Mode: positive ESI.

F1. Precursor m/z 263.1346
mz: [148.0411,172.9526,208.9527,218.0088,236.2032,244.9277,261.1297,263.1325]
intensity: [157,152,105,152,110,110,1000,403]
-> Ion formula probably C12H20N2NaO3+. This ion alone may not settle the call. Elutes at 112 s.

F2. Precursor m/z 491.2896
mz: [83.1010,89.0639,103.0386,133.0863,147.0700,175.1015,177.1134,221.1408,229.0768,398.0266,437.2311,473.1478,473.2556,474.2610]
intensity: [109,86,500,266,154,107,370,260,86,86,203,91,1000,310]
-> Ion formula probably C28H44O5P+. This spectrum alone may not be enough to confirm it. Elutes at 165 s.

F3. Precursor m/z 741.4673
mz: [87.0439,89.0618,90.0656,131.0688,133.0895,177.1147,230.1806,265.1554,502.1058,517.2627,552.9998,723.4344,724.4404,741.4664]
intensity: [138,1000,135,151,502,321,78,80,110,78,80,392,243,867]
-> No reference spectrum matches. Formula: undetermined. Precursor loses NH3 to 724.4404. Low-mass fragments fit 87.0439 C4H7O2+. Elutes at 189 s.

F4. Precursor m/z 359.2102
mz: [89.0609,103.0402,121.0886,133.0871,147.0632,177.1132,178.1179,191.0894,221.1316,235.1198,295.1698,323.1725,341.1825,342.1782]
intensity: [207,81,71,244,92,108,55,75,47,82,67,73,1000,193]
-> Likely magnesium adduct ion: MgC17H35O4S+. (p = 0.81). Elutes at 143 s.

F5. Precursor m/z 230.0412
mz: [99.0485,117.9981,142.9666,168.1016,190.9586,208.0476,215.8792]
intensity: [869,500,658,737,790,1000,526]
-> Ion formula probably C10H9NNaO4+. This ion alone may not settle the call. Much of the strong signal is not assigned to this ion. Elutes at 58 s.

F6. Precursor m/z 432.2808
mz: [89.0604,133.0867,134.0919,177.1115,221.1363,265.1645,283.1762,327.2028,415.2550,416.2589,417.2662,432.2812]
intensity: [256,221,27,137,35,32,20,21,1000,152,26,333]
ann: ["C4H9O2+",null,null,"C8H17O4+",null,null,null,null,"C18H39O10+ loss of NH3",null,null,"C18H42NO10+ precursor"]
-> [M+NH4]+ of C18H38O10, probably Nonaethylene glycol, OCCOCCOCCOCCOCCOCCOCCOCCOCCO. (p = 0.87). Elutes at 156 s.
Structure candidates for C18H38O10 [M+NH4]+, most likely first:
- Nonaethylene glycol, OCCOCCOCCOCCOCCOCCOCCOCCOCCO: 0.87
- other: 0.13

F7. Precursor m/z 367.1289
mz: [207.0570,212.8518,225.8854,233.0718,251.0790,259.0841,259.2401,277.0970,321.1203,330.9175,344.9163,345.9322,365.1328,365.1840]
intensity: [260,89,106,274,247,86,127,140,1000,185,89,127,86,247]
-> C20H19N2O5+; most likely C20H18N2O5 as [M+H]+. No structure assigned. Elutes at 130 s.

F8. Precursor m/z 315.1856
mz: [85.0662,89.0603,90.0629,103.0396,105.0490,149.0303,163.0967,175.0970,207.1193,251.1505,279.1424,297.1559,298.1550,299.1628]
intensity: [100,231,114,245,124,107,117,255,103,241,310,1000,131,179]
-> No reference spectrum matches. Formula: undetermined. Low-mass fragments fit 103.0396 C4H7O3+, 89.0603 C4H9O2+. Elutes at 132 s.

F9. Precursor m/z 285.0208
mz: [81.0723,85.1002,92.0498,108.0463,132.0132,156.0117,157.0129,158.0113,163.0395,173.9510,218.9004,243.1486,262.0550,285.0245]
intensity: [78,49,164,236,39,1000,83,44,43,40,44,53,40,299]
ann: [null,null,"C6H6N+",null,null,"C6H6NO2S+",null,"C5H5ClN3O+",null,"C4HClN3OS+",null,null,null,null]
-> [M+H]+ of C10H9ClN4O2S; probably Sulfachloropyridazine, Nc1ccc(S(=O)(=O)Nc2ccc(Cl)nn2)cc1 or a near isomer. Class: Benzene and substituted derivatives. This scan alone may not settle the call. (p = 0.82). Elutes at 166 s.
Structure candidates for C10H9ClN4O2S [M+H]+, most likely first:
- Sulfaclozine, Nc1ccc(S(=O)(=O)Nc2cncc(Cl)n2)cc1: 0.30
- Sulfachloropyridazine, Nc1ccc(S(=O)(=O)Nc2ccc(Cl)nn2)cc1: 0.23
- sulfachlorpyrazine, Nc1ccc(S(=O)(=O)Nc2cnc(Cl)cn2)cc1: 0.03
- other: 0.44

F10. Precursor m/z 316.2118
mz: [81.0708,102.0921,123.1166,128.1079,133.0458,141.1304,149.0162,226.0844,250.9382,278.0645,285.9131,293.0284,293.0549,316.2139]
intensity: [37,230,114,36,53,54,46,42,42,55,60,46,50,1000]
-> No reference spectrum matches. Formula: undetermined. Low-mass fragments fit 123.1166 C9H15+, 102.0921 C5H12NO+. Elutes at 142 s.

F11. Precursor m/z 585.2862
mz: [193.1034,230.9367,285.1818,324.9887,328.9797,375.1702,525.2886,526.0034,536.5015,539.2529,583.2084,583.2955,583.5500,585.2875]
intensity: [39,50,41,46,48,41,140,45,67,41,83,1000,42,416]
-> Ion formula probably C24H50KO13+. This scan alone may not settle the call. Much of the strong signal is not assigned to this ion. Elutes at 174 s.

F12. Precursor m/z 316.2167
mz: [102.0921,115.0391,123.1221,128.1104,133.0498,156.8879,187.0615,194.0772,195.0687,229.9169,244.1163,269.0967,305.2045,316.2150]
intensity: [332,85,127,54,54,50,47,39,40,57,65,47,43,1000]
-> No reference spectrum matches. Formula: undetermined. Low-mass fragments fit 115.0391 C5H7O3+, 102.0921 C5H12NO+. Elutes at 143 s.

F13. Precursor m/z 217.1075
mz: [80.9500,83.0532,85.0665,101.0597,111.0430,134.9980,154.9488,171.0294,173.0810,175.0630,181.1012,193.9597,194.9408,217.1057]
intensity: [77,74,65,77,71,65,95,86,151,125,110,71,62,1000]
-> The ion is C10H17O5+. This scan alone may not settle the call. Elutes at 167 s.

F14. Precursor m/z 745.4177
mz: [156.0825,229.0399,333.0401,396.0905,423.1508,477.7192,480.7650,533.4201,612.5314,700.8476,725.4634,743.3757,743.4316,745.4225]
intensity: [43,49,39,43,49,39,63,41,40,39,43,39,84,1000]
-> Ion formula probably C32H66NaO17+. This scan alone may not settle the call. Elutes at 191 s.

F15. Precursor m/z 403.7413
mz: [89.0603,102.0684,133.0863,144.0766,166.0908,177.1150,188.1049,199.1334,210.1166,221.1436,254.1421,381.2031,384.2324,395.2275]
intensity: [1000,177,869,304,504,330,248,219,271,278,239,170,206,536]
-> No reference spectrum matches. Formula: undetermined. Low-mass fragments fit 89.0603 C4H9O2+. Elutes at 193 s.

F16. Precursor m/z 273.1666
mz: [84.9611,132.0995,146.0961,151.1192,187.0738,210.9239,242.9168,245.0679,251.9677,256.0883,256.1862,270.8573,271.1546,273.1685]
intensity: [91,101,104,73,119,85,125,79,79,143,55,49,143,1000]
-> Ion formula probably C12H26NaO5+. This scan alone may not settle the call. Elutes at 174 s.

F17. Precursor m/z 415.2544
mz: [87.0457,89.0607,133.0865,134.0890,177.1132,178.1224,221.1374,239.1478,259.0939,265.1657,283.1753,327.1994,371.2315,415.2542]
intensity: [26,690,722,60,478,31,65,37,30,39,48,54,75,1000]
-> The ion is C18H39O10+. This scan alone may not settle the call. Elutes at 156 s.

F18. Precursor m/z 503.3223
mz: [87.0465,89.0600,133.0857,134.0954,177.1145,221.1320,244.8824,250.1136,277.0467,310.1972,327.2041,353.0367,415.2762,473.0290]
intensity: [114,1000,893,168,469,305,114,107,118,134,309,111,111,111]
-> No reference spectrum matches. Formula: undetermined. Low-mass fragments fit 134.0954 C9H12N+, 89.0600 C4H9O2+. Elutes at 170 s.

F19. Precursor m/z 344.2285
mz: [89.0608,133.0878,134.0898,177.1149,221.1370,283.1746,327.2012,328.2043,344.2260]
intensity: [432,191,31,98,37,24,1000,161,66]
ann: [null,null,null,null,null,null,"C14H31O8+ loss of NH3",null,"C14H34NO8+ precursor"]
-> [M+NH4]+ of C14H30O8, probably heptaethylene glycol, OCCOCCOCCOCCOCCOCCOCCO. Class: Organooxygen compounds. This scan alone may not settle the call. (p = 0.89). Elutes at 141 s.
Structure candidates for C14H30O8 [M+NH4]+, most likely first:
- heptaethylene glycol, OCCOCCOCCOCCOCCOCCOCCO: 0.89
- other: 0.11

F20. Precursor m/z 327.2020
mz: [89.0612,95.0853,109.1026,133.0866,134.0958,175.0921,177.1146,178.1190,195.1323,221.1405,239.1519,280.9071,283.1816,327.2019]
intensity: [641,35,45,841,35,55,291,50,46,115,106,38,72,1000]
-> Ion formula probably C14H31O8+. This scan alone may not settle the call. Elutes at 141 s.

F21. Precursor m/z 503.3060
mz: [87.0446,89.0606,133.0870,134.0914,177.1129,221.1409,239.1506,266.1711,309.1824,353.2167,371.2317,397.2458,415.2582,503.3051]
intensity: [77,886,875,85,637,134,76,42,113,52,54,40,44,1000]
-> The ion is C22H47O12+. This scan alone may not settle the call. Elutes at 169 s.

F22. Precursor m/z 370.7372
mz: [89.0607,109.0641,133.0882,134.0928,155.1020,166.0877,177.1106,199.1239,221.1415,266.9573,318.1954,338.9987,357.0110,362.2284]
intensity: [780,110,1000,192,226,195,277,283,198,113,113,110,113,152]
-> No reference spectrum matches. Formula: undetermined. Elutes at 189 s.

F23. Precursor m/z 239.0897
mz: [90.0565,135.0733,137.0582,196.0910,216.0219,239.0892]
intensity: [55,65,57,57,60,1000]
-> Ion formula probably C10H16NaO5+. This ion alone may not settle the call. Elutes at 168 s.

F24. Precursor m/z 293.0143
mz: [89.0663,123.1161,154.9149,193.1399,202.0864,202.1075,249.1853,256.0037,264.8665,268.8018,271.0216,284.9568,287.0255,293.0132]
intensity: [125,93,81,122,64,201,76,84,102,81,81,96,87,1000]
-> The ion is C9H10N4NaO2S2+. This ion alone may not settle the call. Elutes at 150 s.

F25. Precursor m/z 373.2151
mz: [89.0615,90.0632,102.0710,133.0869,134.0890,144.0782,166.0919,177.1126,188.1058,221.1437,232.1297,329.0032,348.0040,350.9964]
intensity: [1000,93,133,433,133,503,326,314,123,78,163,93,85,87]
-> Likely magnesium adduct ion: MgC11H33N4O8+. (p = 0.58). Elutes at 190 s.

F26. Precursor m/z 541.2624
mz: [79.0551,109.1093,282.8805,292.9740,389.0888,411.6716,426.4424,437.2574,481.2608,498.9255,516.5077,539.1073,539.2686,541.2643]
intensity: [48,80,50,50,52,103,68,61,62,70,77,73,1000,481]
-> Ion formula probably C22H46KO12+. This scan alone may not settle the call. Much of the strong signal is not assigned to this ion. Elutes at 169 s.

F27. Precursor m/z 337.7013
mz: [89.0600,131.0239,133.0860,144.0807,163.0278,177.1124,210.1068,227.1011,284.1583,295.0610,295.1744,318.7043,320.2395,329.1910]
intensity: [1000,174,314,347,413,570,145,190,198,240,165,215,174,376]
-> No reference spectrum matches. Formula: undetermined. Low-mass fragments fit 89.0600 C4H9O2+. Elutes at 182 s.

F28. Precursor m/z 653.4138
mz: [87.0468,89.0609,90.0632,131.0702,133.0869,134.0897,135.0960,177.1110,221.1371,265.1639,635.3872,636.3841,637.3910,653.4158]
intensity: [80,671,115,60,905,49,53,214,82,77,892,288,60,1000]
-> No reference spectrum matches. Formula: undetermined. Precursor loses NH3 to 636.3841. Low-mass fragments fit 131.0702 C6H11O3+. Elutes at 181 s.

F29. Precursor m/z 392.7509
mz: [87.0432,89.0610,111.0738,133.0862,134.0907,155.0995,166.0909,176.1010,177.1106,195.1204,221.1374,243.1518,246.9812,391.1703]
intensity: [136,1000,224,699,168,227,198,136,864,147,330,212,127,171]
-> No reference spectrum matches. Formula: undetermined. Low-mass fragments fit 87.0432 C4H7O2+. Elutes at 193 s.

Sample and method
Organism or sample type: Homo sapiens
Acquired on: maXis
Study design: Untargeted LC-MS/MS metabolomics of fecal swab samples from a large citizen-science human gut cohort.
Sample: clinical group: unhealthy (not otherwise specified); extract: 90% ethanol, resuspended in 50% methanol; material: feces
Title: AmericanGut3K dataset
